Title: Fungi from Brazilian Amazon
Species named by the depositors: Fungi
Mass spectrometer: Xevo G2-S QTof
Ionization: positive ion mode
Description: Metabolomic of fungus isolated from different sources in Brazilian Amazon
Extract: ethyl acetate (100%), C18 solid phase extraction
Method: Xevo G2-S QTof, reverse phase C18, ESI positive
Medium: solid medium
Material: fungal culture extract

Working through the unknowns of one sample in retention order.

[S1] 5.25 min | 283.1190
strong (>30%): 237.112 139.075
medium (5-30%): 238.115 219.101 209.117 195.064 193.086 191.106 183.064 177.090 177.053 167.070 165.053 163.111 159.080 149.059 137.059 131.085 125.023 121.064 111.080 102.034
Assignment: Likely formula C14H18O6 ([M+H]+, ion C14H19O6+). Confidence 0.80.
Fragment ions: 237.112 = C13H17O4+ (CH2O2 lost); 219.101 = C13H15O3+ (CH2O2 + H2O lost); 209.117 = C12H17O3+ (C2H2O3 lost); 195.064 = C10H11O4+ (C4H8O2 lost); 193.086 = C11H13O3+ (C3H6O3 lost); 191.106 = C12H15O2+ (C2H4O4 lost); 183.064 = C9H11O4+; 177.090 = C11H13O2+; 177.053 = C10H9O3+; 167.070 = C9H11O3+; 165.053 = C9H9O3+; 163.111 = C11H15O+; 159.080 = C11H11O+; 149.059 = C9H9O2+; 139.075 = C8H11O2+; 137.059 = C8H9O2+; 131.085 = C10H11+; 125.023 = C6H5O3+; 121.064 = C8H9O+; 111.080 = C7H11O+

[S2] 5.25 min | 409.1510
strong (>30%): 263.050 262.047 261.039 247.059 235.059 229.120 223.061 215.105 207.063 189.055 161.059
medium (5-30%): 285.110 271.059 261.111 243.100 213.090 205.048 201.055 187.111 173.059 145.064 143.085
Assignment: Tentative composition C20H25O9+. Confidence 0.59.
Fragment ions: 285.110 = C17H17O4+; 261.111 = C15H17O4+; 261.039 = C13H9O6+; 247.059 = C13H11O5+; 243.100 = C15H15O3+; 235.059 = C12H11O5+; 229.120 = C15H17O2+; 223.061 = C11H11O5+; 215.105 = C14H15O2+; 213.090 = C14H13O2+; 207.063 = C11H11O4+; 205.048 = C11H9O4+; 201.055 = C12H9O3+; 189.055 = C11H9O3+; 187.111 = C13H15O+; 173.059 = C11H9O2+; 161.059 = C10H9O2+; 145.064 = C10H9O+; 143.085 = C11H11+

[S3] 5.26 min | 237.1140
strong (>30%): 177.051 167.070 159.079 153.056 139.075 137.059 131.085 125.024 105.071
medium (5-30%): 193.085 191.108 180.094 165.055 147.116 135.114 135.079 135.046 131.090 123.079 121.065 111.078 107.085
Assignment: Tentative composition C13H17O4+. Confidence 0.86.
Fragment ions: 193.085 = C11H13O3+ (C2H4O lost); 191.108 = C12H15O2+ (CH2O2 lost); 167.070 = C9H11O3+ (C4H6O lost); 165.055 = C9H9O3+ (C4H8O lost); 159.079 = C11H11O+ (C2H6O3 lost); 153.056 = C8H9O3+ (C5H8O lost); 147.116 = C11H15+ (C2H2O4 lost); 139.075 = C8H11O2+ (C5H6O2 lost); 137.059 = C8H9O2+; 135.079 = C9H11O+; 131.085 = C10H11+; 125.024 = C6H5O3+; 123.079 = C8H11O+; 121.065 = C8H9O+; 107.085 = C8H11+; 105.071 = C8H9+

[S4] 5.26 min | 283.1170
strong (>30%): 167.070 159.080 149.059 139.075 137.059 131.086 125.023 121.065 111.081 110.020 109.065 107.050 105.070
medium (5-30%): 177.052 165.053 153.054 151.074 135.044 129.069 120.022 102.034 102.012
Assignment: Tentative composition C14H19O6+. Confidence 0.83.
Fragment ions: 167.070 = C9H11O3+; 165.053 = C9H9O3+; 159.080 = C11H11O+; 153.054 = C8H9O3+; 151.074 = C9H11O2+; 149.059 = C9H9O2+; 139.075 = C8H11O2+; 137.059 = C8H9O2+; 135.044 = C8H7O2+; 131.086 = C10H11+; 129.069 = C10H9+; 125.023 = C6H5O3+; 121.065 = C8H9O+; 111.081 = C7H11O+; 109.065 = C7H9O+; 107.050 = C7H7O+; 105.070 = C8H9+

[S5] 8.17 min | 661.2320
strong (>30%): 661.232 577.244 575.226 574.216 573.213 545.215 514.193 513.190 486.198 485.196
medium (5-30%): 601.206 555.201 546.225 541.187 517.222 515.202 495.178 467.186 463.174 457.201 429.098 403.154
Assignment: [M+Na]+ of C34H38O12, probably CC(=O)OC1(C)C(=O)C2=COC3(C=C2C(=C2C(=O)C(C)(OC(C)=O)C(=O)C4=COC5(CCCC(C)O5)CC42)C1=O)CCCC(C)O3. Confidence 0.80.
Fragment ions: 661.232 = C34H38NaO12+ precursor; 575.226 = C31H36NaO9+ (C3H2O3 lost)
Chance of each structure for C34H38O12 [M+Na]+: CC(=O)OC1(C)C(=O)C2=COC3(C=C2C(=C2C(=O)C(C)(OC(C)=O)C(=O)C4=COC5(CCCC(C)O5)CC42)C1=O)CCCC(C)O3: 0.80; other: 0.20

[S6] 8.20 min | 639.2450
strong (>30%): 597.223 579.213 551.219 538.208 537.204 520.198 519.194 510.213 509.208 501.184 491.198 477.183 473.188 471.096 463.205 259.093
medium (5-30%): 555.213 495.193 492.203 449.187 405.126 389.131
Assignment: Tentative composition C34H39O12+. Another ion of the same compound would help confirm this. Much of the strong signal is not assigned to this ion.
